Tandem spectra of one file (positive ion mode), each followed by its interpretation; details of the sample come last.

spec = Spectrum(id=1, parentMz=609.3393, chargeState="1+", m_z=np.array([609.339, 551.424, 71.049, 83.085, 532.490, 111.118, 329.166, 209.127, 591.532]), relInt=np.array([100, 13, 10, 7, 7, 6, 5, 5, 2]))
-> Tentative composition C32H45N6O6+. This scan alone may not settle the call. Retention time: 727 s.

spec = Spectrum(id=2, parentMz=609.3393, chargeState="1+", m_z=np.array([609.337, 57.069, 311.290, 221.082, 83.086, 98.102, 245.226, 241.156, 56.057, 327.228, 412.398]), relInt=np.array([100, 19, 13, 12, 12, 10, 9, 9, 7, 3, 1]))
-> Tentative composition C32H45N6O6+. This scan alone may not settle the call. Confidence 0.68. Retention time: 734 s.
Peak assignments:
  83.086 C6H11+
  221.082 C13H9N4+
  241.156 C15H19N3+•
  245.226 C18H29+
  311.290 C16H35N6+
  609.337 C32H45N6O6+ precursor

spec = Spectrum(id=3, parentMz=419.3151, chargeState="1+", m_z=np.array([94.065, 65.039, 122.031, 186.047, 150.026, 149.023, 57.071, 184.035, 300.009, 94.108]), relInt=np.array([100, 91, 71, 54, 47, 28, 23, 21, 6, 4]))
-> Composition C26H43O4+; not identified further. This scan alone may not settle the call. Much of the strong signal is not assigned to this ion. Retention time: 732 s.

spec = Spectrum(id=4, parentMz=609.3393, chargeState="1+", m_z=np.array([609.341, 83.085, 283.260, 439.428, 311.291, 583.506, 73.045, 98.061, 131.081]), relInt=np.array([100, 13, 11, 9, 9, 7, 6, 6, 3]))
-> Tentative composition C32H45N6O6+. This scan alone may not settle the call. Confidence 0.68. Retention time: 733 s.
Peak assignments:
  83.085 C6H11+
  131.081 C5H11N2O2+
  283.260 C14H31N6+
  311.291 C16H35N6+
  609.341 C32H45N6O6+ precursor

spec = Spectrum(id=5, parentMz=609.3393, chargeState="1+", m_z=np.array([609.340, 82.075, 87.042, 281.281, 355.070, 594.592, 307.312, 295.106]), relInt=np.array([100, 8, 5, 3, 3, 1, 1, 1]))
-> Tentative composition C32H45N6O6+. This scan alone may not settle the call. Retention time: 734 s.

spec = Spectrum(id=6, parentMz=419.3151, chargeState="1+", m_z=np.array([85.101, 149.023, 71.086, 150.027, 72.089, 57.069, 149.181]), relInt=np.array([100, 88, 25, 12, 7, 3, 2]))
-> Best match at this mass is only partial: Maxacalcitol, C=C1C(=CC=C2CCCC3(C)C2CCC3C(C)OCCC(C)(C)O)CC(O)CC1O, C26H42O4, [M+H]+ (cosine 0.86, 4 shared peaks). Ranked ion formulas (unconfirmed): C26H43O4+ (78% of fragment height). Top candidate: [M+H]+ of C26H42O4. Assuming C26H43O4+: assigned ions: 149.023 C8H5O3+, 85.101 C6H13+, 71.086 C5H11+. Retention time: 728 s.

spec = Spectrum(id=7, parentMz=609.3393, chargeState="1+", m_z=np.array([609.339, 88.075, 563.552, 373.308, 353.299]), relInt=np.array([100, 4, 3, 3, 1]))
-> Tentative composition C32H45N6O6+. This scan alone may not settle the call. Confidence 0.68. Retention time: 729 s.

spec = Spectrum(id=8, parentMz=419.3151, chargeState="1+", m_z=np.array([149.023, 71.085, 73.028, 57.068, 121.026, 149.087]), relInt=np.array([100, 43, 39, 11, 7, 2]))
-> Tentatively Diisononyl phthalate, CC(C)CCCCCCOC(=O)c1ccccc1C(=O)OCCCCCCC(C)C or a related isomer (C26H42O4, [M+H]+). Class: Benzene and substituted derivatives. Confidence 0.56. Retention time: 730 s.
Possible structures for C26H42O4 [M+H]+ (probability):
  Diisononyl phthalate, CC(C)CCCCCCOC(=O)c1ccccc1C(=O)OCCCCCCC(C)C: 56%
  CC(C)CCCCCCCOC(=O)c1ccccc1C(=O)OCCCCCC(C)C: 6%
  Dinonyl phthalate, CCCCCCCCCOC(=O)c1ccccc1C(=O)OCCCCCCCCC: 5%
  Bis(3,5,5-trimethylhexyl) phthalate, CC(CCOC(=O)c1ccccc1C(=O)OCCC(C)CC(C)(C)C)CC(C)(C)C: 5%
  CC(C)CCCCCCCCOC(=O)c1ccccc1C(=O)OCCCCC(C)C: 4%
  something else: 24%
Peak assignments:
  71.085 C5H11+
  73.028 C3H5O2+
  149.023 C8H5O3+

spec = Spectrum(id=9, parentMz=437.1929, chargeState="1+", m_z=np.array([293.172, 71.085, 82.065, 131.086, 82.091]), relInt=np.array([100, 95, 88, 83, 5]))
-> Tentative composition C24H30NaO6+. This scan alone may not settle the call. Retention time: 729 s.

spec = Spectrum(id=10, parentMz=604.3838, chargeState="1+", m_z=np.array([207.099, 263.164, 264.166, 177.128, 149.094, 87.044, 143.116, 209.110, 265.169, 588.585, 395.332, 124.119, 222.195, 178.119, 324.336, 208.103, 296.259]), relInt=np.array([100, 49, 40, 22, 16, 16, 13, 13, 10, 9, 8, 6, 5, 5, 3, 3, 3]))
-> Composition C34H54NO8+; not identified further. This scan alone may not settle the call. Much of the strong signal is not assigned to this ion. Retention time: 731 s.

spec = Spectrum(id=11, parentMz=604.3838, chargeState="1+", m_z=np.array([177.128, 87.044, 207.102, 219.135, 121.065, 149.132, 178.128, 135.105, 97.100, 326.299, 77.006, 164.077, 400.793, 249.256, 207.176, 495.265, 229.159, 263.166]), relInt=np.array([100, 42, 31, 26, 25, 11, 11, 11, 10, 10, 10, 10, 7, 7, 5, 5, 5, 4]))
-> [M+NH4]+ of C34H50O8, probably Cc1cc(CCC(=O)OCCOCCOCCOC(=O)CCc2cc(C)c(O)c(C(C)(C)C)c2)cc(C(C)(C)C)c1O. Class: Benzene and substituted derivatives. Confidence 0.80. Retention time: 731 s.
Possible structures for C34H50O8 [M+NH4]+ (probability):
  Cc1cc(CCC(=O)OCCOCCOCCOC(=O)CCc2cc(C)c(O)c(C(C)(C)C)c2)cc(C(C)(C)C)c1O: 80%
  something else: 20%
Peak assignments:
  87.044 C4H7O2+
  97.100 C7H13+
  121.065 C8H9O+
  149.132 C11H17+
  177.128 C12H17O+ from *Cc1cc(C)c(O)c(C(C)(C)C)c1
  207.102 C12H15O3+
  229.159 C16H21O+
  249.256 C18H33+

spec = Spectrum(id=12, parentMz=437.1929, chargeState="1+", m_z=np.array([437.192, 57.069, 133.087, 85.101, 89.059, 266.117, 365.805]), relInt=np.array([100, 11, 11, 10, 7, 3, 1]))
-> [M+Na]+ of C24H30O6; best candidate, uncertain: Eplerenone, COC(=O)C1CC2=CC(=O)CCC2(C)C23OC2CC2(C)C(CCC24CCC(=O)O4)C13. This scan alone may not settle the call. Confidence 0.58. Retention time: 727 s.
Possible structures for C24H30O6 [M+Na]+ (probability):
  Eplerenone, COC(=O)C1CC2=CC(=O)CCC2(C)C23OC2CC2(C)C(CCC24CCC(=O)O4)C13: 61%
  something else: 39%
Peak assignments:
  57.069 C4H9+
  85.101 C6H13+
  437.192 C24H30NaO6+ precursor

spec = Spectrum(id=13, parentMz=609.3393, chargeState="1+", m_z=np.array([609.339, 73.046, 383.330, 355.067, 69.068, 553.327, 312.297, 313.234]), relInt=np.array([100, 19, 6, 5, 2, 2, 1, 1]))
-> Likely siloxane background ion. This scan alone may not settle the call. Confidence 0.93. Retention time: 728 s.

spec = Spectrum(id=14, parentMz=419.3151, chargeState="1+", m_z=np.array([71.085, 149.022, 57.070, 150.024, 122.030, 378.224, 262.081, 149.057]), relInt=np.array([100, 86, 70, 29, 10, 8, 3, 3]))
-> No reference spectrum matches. Ranked ion formulas (unconfirmed): C26H43O4+ (65% of fragment height). Top candidate: [M+H]+ of C26H42O4. Assuming C26H43O4+: main product ions: 149.022 C8H5O3+, 71.085 C5H11+, 57.070 C4H9+. Retention time: 728 s.

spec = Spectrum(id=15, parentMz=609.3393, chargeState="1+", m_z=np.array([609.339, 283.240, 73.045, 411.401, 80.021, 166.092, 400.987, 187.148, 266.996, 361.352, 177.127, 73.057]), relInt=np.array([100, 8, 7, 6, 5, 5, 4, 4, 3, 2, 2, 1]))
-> Tentative composition C32H45N6O6+. This scan alone may not settle the call. Retention time: 729 s.

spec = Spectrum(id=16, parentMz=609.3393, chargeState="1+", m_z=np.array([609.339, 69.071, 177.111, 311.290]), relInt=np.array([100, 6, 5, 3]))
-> Composition C34H50NaO8+; not identified further. This ion alone may not settle the call. Retention time: 728 s.

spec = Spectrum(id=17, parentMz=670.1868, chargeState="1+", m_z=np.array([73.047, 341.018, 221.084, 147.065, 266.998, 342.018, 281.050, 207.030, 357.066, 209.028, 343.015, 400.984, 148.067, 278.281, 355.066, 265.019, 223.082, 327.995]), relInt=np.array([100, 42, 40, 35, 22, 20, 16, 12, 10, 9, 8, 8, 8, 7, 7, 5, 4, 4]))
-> Likely siloxane background ion. Confidence 0.95. Retention time: 734 s.

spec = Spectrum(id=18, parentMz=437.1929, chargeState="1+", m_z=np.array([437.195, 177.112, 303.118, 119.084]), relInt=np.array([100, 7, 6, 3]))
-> Tentative composition C24H30NaO6+. This scan alone may not settle the call. Retention time: 732 s.

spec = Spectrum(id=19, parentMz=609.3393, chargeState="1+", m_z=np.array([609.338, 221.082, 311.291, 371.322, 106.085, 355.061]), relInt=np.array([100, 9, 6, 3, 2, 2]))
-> Tentative composition C32H45N6O6+. This scan alone may not settle the call. Confidence 0.62. Retention time: 727 s.
Peak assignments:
  221.082 C13H9N4+
  311.291 C16H35N6+
  609.338 C32H45N6O6+ precursor

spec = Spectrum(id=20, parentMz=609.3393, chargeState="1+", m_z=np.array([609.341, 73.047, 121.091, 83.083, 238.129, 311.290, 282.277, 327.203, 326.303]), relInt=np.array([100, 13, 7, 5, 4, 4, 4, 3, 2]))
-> Likely siloxane background ion. This scan alone may not settle the call. Confidence 0.93. Retention time: 725 s.

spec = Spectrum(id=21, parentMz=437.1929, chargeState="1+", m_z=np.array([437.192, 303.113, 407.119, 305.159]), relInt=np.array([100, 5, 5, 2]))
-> Tentative composition C24H30NaO6+. This scan alone may not settle the call. Retention time: 734 s.

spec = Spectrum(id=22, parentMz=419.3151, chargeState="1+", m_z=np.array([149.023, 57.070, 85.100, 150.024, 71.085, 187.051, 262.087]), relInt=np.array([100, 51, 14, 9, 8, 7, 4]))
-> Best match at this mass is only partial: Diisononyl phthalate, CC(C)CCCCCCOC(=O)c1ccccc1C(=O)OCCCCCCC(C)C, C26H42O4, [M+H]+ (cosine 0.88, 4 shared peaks). Ranked ion formulas (unconfirmed): C26H43O4+ (64% of fragment height). Top candidate: [M+H]+ of C26H42O4. Assuming C26H43O4+: peaks explained: 149.023 C8H5O3+, 71.085 C5H11+, 57.070 C4H9+. Retention time: 730 s.

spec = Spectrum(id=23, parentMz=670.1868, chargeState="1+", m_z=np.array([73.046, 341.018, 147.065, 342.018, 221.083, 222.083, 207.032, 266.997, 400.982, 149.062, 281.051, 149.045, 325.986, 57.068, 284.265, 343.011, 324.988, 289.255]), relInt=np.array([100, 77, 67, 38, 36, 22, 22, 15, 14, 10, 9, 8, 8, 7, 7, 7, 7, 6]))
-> Likely siloxane background ion. Confidence 0.95. Retention time: 732 s.

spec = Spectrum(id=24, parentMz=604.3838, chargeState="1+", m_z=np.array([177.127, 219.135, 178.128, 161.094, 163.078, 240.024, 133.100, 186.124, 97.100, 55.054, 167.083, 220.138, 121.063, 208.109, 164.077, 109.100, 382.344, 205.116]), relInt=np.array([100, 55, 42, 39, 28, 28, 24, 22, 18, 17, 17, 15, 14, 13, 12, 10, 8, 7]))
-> Tentative composition C34H54NO8+. This scan alone may not settle the call. Much of the strong signal is not assigned to this ion. Retention time: 731 s.

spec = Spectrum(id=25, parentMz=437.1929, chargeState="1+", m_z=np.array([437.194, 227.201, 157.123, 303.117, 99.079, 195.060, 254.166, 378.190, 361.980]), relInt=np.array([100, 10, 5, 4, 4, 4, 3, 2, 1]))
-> Tentative composition C24H30NaO6+. This scan alone may not settle the call. Retention time: 730 s.

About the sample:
Acquired on: 6545 Q-TOF LC/MS
Study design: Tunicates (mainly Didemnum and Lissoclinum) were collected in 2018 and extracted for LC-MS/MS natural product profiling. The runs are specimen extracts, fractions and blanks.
Run type: blank
Method: Agilent 6545 Q-TOF LC/MS
Project: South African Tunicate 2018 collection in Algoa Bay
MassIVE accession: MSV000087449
